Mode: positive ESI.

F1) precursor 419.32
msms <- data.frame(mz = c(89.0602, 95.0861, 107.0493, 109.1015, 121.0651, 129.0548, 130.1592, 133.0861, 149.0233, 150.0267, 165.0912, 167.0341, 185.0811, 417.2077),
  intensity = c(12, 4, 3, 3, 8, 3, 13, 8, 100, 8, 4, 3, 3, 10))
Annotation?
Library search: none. No formula scored well. Fragments with one fitting formula: 130.1592 C8H20N+, 121.0651 C8H9O+, 89.0602 C4H9O2+. Retention time: 63.0 min.

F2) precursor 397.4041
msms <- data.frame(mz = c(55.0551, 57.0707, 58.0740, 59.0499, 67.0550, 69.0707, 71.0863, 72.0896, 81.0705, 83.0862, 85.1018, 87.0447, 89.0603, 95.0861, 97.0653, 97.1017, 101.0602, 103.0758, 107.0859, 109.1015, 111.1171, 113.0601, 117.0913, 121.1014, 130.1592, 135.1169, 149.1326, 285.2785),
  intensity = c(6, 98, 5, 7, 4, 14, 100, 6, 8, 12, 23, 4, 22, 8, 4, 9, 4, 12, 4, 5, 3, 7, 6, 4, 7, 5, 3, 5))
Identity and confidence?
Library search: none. No formula scored well. Fragments with one fitting formula: 130.1592 C8H20N+, 117.0913 C6H13O2+, 113.0601 C6H9O2+, 109.1015 C8H13+, 103.0758 C5H11O2+, 97.1017 C7H13+, 95.0861 C7H11+, 89.0603 C4H9O2+, 85.1018 C6H13+, 83.0862 C6H11+, 81.0705 C6H9+, 71.0863 C5H11+, 69.0707 C5H9+, 59.0499 C3H7O+, 57.0707 C4H9+, 55.0551 C4H7+. Commonly read as 89.0603 (polyethylene glycol unit), though other structures fit. Retention time: 63.0 min.

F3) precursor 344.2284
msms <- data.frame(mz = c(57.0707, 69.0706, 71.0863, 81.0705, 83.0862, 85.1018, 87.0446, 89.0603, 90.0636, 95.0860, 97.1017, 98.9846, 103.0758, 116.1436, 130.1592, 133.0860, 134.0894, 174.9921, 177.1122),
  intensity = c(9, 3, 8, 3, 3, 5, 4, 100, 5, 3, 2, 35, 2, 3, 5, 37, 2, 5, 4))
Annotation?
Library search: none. No formula scored well. Fragments with one fitting formula: 89.0603 C4H9O2+, 71.0863 C5H11+, 57.0707 C4H9+. Commonly read as 89.0603 (polyethylene glycol unit), though other structures fit. Retention time: 63.0 min.

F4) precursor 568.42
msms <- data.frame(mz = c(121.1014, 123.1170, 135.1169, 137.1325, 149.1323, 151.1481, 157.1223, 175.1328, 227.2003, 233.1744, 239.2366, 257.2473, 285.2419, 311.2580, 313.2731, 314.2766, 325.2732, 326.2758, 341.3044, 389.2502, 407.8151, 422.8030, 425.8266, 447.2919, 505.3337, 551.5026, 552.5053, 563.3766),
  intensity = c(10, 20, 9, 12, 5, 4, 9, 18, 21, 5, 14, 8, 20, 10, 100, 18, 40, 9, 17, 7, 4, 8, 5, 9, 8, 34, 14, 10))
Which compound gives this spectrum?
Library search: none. No formula scored well. Fragments with one fitting formula: 137.1325 C10H17+, 135.1169 C10H15+, 123.1170 C9H15+, 121.1014 C9H13+. Retention time: 63.1 min.

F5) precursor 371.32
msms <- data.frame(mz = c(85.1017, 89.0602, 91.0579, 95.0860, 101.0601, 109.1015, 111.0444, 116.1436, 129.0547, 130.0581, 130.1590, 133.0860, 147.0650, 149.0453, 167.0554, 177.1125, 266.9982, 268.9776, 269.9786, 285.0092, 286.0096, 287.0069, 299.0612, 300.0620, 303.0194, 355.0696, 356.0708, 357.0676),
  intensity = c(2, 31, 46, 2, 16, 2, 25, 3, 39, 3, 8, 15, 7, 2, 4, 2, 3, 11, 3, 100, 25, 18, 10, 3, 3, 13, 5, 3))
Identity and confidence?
Reads as siloxane background ion. Estimated probability 0.95. Retention time: 63.1 min.

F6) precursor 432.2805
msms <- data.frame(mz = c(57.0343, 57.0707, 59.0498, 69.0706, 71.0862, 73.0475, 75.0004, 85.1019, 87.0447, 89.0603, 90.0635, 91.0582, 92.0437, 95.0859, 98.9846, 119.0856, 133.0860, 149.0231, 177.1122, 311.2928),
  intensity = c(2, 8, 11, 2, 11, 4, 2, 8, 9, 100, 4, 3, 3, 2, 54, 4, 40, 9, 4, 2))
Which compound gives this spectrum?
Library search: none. No formula scored well. Fragments with one fitting formula: 89.0603 C4H9O2+, 87.0447 C4H7O2+, 85.1019 C6H13+, 71.0862 C5H11+, 59.0498 C3H7O+, 57.0707 C4H9+. Commonly read as 89.0603 (polyethylene glycol unit), though other structures fit. Retention time: 63.1 min.

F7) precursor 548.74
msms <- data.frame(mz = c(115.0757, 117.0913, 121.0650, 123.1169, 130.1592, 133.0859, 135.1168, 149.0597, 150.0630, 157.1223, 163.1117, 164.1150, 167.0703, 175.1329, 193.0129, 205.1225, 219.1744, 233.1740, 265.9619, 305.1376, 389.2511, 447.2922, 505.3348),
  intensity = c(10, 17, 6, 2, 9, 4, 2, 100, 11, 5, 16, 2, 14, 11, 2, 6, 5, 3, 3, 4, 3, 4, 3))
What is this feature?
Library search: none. No formula scored well. Fragments with one fitting formula: 130.1592 C8H20N+, 121.0650 C8H9O+, 117.0913 C6H13O2+, 115.0757 C6H11O2+. Retention time: 63.2 min.

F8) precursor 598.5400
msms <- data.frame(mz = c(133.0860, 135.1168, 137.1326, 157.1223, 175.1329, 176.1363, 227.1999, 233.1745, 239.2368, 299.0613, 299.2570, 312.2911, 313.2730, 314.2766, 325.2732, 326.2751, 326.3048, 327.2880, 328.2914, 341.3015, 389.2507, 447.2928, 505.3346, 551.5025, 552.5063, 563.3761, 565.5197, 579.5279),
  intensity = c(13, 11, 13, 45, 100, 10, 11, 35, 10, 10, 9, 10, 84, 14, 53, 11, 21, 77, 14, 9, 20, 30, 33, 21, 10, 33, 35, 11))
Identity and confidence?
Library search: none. No formula scored well. Fragments with one fitting formula: 137.1326 C10H17+, 135.1168 C10H15+. Retention time: 63.2 min.

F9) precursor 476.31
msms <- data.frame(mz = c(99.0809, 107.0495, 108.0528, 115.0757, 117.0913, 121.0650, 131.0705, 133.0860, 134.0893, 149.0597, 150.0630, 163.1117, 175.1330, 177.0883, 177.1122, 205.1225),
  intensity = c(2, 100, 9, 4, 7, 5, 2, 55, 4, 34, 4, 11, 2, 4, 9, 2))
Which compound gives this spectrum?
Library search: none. No formula scored well. Fragments with one fitting formula: 117.0913 C6H13O2+, 107.0495 C7H7O+. Retention time: 63.2 min.

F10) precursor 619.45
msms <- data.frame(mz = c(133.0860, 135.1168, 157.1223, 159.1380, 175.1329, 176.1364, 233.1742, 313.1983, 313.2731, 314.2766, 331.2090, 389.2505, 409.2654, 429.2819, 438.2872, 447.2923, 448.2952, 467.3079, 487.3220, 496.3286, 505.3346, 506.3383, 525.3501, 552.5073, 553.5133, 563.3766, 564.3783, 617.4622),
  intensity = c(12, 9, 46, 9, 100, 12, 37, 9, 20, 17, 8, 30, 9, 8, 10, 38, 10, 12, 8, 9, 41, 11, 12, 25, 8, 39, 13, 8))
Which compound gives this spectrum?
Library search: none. No formula scored well. Fragments with one fitting formula: 135.1168 C10H15+. Retention time: 63.2 min.

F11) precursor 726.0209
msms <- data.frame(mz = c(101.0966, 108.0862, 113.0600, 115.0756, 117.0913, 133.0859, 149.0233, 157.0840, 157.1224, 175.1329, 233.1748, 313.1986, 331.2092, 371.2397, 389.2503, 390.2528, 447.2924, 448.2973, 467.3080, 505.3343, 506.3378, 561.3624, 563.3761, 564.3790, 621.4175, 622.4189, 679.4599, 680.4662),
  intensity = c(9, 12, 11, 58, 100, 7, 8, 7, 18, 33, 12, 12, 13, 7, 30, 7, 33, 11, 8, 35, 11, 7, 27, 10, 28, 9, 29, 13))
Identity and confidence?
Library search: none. No formula scored well. Fragments with one fitting formula: 117.0913 C6H13O2+, 115.0756 C6H11O2+, 113.0600 C6H9O2+, 101.0966 C6H13O+. Retention time: 63.2 min.

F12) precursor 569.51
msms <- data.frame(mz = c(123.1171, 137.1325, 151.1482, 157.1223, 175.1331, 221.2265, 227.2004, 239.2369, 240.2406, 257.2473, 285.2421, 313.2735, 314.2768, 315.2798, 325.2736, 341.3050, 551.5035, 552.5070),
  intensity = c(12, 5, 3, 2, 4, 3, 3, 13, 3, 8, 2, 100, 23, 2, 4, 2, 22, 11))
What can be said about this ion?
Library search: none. No formula scored well. Fragments with one fitting formula: 137.1325 C10H17+, 123.1171 C9H15+. Retention time: 63.3 min.

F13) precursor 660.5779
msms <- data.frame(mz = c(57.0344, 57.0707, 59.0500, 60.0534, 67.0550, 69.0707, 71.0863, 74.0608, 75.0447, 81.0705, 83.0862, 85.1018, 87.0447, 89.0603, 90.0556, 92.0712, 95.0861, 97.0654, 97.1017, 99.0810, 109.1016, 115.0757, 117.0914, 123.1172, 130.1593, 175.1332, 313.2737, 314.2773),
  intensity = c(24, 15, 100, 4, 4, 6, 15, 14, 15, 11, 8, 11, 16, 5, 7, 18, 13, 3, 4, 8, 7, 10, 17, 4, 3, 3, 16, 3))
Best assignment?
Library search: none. No formula scored well. Fragments with one fitting formula: 117.0914 C6H13O2+, 115.0757 C6H11O2+, 109.1016 C8H13+, 99.0810 C6H11O+, 95.0861 C7H11+, 92.0712 C3H10NO2+, 90.0556 C3H8NO2+, 87.0447 C4H7O2+, 85.1018 C6H13+, 83.0862 C6H11+, 81.0705 C6H9+, 75.0447 C3H7O2+, 74.0608 C3H8NO+, 71.0863 C5H11+, 69.0707 C5H9+, 59.0500 C3H7O+, 57.0707 C4H9+, 57.0344 C3H5O+. Retention time: 63.3 min.

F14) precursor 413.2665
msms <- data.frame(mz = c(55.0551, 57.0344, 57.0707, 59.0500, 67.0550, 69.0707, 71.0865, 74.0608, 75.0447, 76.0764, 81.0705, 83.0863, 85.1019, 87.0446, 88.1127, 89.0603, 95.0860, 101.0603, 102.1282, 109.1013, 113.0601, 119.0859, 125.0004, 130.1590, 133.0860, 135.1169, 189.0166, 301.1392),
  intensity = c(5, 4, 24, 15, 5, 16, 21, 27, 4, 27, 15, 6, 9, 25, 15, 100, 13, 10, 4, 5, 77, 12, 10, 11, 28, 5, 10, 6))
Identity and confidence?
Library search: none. No formula scored well. Fragments with one fitting formula: 130.1590 C8H20N+, 119.0859 C9H11+, 113.0601 C6H9O2+, 101.0603 C5H9O2+, 95.0860 C7H11+, 89.0603 C4H9O2+, 88.1127 C5H14N+, 87.0446 C4H7O2+, 85.1019 C6H13+, 83.0863 C6H11+, 81.0705 C6H9+, 76.0764 C3H10NO+, 74.0608 C3H8NO+, 71.0865 C5H11+, 69.0707 C5H9+, 59.0500 C3H7O+, 57.0707 C4H9+. Commonly read as 89.0603 (polyethylene glycol unit), though other structures fit. Retention time: 63.3 min.

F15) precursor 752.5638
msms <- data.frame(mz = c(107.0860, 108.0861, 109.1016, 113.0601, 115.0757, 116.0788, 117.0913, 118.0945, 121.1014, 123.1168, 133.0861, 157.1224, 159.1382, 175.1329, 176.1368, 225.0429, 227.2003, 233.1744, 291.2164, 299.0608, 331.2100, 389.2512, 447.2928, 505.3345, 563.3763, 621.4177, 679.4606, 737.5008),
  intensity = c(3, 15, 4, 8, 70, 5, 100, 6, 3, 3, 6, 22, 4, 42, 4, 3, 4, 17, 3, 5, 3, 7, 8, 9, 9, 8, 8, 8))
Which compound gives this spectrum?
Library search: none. No formula scored well. Fragments with one fitting formula: 117.0913 C6H13O2+, 115.0757 C6H11O2+, 113.0601 C6H9O2+. Retention time: 63.3 min.

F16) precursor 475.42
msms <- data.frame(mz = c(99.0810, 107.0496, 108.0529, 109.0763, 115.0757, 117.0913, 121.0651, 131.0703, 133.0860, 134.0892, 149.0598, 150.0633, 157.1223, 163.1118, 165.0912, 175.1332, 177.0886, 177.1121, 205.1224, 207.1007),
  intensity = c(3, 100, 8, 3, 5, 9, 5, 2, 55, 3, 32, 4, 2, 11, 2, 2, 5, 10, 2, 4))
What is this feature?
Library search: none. No formula scored well. Fragments with one fitting formula: 117.0913 C6H13O2+, 107.0496 C7H7O+. Retention time: 63.3 min.

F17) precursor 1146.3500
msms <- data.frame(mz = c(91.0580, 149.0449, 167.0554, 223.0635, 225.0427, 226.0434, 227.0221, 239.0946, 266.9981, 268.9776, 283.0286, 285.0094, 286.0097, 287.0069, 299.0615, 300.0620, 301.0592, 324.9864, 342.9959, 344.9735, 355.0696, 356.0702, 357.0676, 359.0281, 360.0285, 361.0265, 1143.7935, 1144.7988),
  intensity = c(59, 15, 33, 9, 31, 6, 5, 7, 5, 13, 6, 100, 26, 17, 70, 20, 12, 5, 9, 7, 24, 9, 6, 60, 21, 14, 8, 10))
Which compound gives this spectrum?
Reads as siloxane background ion. Estimated probability 0.95. Retention time: 63.3 min.

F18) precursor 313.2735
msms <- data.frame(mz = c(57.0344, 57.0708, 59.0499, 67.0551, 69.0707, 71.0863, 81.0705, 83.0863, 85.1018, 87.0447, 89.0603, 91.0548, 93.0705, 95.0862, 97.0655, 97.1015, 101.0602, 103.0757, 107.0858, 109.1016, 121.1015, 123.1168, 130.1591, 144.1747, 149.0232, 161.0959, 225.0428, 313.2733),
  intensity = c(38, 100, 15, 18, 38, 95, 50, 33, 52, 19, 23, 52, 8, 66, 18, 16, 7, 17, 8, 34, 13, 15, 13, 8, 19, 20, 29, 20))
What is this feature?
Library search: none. No formula scored well. Fragments with one fitting formula: 123.1168 C9H15+, 109.1016 C8H13+, 107.0858 C8H11+, 103.0757 C5H11O2+, 101.0602 C5H9O2+, 97.1015 C7H13+, 97.0655 C6H9O+, 95.0862 C7H11+, 93.0705 C7H9+, 91.0548 C7H7+, 89.0603 C4H9O2+, 87.0447 C4H7O2+, 85.1018 C6H13+, 83.0863 C6H11+, 81.0705 C6H9+, 71.0863 C5H11+, 69.0707 C5H9+, 67.0551 C5H7+, 59.0499 C3H7O+, 57.0708 C4H9+, 57.0344 C3H5O+. Commonly read as 91.0548 (benzyl or tropylium), 89.0603 (polyethylene glycol unit), though other structures fit. Retention time: 63.3 min.

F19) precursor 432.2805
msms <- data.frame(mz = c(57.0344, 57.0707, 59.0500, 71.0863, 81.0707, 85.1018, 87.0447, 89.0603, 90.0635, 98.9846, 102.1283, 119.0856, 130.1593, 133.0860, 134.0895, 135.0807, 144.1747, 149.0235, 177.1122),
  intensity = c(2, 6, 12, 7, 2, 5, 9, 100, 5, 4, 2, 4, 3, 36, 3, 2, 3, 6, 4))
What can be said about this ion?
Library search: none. No formula scored well. Fragments with one fitting formula: 89.0603 C4H9O2+, 87.0447 C4H7O2+, 71.0863 C5H11+, 59.0500 C3H7O+, 57.0707 C4H9+. Commonly read as 89.0603 (polyethylene glycol unit), though other structures fit. Retention time: 63.3 min.

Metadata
Species: Theonella swinhoei
Instrument: Q Exactive
Study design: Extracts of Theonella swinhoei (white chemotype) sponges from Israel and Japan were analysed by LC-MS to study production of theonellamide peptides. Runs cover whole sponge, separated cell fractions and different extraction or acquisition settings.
Preparation in this study: Sponge extracts analysed by LC-MS on a Q Exactive; extraction phases and collision energy settings varied between runs.
Dataset: Theonella swinhoei (white chemotype)
Accession: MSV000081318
